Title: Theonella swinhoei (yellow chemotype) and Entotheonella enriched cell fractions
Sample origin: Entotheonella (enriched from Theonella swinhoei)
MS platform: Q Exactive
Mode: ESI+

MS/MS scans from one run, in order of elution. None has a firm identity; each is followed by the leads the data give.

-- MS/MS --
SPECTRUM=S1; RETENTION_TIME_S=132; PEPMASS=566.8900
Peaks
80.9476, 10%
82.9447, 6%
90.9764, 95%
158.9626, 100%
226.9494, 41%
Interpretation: Likely inorganic or metal-containing ion. Estimated probability 0.80.

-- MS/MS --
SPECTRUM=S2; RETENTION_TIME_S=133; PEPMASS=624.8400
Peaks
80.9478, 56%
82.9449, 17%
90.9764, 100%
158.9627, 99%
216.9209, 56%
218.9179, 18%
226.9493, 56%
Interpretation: Likely inorganic or metal-containing ion. Estimated probability 0.80.

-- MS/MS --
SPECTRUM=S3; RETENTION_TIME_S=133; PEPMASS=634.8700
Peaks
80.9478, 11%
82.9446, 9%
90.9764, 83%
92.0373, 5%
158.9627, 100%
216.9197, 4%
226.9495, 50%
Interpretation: Likely inorganic or metal-containing ion. Estimated probability 0.80.

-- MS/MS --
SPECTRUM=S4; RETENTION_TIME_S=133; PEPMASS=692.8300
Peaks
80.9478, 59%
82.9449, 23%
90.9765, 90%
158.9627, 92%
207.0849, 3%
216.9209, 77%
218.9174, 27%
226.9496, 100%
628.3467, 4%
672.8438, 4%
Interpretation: Likely inorganic or metal-containing ion. Estimated probability 0.80.

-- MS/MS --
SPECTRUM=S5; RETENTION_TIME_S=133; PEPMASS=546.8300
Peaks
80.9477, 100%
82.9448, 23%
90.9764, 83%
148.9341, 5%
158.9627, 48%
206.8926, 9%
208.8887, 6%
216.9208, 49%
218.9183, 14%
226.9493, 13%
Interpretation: Likely inorganic or metal-containing ion. Estimated probability 0.80.

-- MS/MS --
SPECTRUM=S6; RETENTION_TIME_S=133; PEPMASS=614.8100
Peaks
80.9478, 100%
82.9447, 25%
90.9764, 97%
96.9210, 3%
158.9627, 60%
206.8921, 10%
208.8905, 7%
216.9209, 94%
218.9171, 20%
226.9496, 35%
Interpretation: Likely inorganic or metal-containing ion. Estimated probability 0.80.

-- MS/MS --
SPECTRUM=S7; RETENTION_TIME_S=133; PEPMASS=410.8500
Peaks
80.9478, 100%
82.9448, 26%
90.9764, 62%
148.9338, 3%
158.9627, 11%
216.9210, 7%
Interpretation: Likely inorganic or metal-containing ion. Estimated probability 0.80.

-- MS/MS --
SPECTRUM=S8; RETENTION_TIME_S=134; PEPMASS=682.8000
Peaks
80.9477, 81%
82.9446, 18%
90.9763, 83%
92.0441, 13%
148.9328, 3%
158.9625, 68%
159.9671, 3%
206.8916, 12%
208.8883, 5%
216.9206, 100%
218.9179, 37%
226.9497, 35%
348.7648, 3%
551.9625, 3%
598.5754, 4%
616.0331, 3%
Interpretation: Likely inorganic or metal-containing ion. Estimated probability 0.80.

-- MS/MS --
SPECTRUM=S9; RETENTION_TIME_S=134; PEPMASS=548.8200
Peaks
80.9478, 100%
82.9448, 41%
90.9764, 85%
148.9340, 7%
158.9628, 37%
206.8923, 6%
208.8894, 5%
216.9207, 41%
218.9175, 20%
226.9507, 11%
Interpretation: Likely inorganic or metal-containing ion. Estimated probability 0.80.

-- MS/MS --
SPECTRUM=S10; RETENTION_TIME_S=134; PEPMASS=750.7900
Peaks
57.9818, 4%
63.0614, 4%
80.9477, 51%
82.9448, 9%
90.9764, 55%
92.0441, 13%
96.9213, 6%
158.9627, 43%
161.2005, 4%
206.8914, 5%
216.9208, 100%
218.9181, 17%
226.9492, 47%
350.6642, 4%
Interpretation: Probably not a sample metabolite as such: salt cluster ion, C9H9O18Cl2Na12+. Estimated probability 0.92.

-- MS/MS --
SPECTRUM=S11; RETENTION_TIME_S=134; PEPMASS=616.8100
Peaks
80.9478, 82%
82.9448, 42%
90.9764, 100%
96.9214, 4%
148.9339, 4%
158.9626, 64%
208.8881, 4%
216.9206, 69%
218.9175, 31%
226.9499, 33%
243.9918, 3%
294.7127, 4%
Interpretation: Likely inorganic or metal-containing ion. Estimated probability 0.80.

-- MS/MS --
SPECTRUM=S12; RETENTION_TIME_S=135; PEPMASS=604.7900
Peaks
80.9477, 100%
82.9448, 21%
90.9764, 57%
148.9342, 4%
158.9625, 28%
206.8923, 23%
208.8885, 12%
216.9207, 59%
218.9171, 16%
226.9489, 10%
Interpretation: Likely inorganic or metal-containing ion. Estimated probability 0.80.

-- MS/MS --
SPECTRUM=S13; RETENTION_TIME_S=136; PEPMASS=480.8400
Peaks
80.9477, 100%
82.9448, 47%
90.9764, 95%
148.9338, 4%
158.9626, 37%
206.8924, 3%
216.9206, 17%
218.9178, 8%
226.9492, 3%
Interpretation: Likely inorganic or metal-containing ion. Estimated probability 0.80.

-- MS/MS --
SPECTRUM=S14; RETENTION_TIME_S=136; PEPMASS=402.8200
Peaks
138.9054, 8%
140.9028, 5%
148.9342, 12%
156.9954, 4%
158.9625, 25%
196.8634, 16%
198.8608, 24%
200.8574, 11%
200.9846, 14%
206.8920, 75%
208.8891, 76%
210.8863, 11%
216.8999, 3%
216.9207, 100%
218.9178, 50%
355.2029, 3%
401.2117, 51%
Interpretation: Likely inorganic or metal-containing ion. Estimated probability 0.65.

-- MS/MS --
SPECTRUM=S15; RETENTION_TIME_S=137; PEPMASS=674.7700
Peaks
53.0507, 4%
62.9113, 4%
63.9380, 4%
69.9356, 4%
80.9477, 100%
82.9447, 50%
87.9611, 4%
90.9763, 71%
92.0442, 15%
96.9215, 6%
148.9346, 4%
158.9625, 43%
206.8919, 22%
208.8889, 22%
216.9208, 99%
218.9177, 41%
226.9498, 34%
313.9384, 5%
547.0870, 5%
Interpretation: Likely inorganic or metal-containing ion. Estimated probability 0.80.

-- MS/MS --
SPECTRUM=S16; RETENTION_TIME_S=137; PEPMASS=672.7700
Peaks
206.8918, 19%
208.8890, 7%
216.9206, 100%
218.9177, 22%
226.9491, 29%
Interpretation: Likely inorganic or metal-containing ion. Estimated probability 0.80.

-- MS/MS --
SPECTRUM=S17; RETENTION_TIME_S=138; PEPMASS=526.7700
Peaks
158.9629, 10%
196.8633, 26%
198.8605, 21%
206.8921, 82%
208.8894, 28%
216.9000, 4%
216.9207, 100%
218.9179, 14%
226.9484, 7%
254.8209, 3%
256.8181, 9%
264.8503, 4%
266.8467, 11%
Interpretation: Likely inorganic or metal-containing ion. Estimated probability 0.65.

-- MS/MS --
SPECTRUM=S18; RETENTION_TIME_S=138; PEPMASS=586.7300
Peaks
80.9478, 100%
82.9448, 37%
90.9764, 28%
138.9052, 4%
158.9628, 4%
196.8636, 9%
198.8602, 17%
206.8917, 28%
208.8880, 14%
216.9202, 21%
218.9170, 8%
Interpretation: Likely inorganic or metal-containing ion. Estimated probability 0.65.

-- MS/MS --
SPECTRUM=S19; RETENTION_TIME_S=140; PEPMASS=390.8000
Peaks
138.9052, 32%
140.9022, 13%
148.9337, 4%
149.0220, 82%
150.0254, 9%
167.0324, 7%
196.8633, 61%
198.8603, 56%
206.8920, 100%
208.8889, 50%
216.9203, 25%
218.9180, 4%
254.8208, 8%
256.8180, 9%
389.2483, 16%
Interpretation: Likely inorganic or metal-containing ion. Estimated probability 0.65.
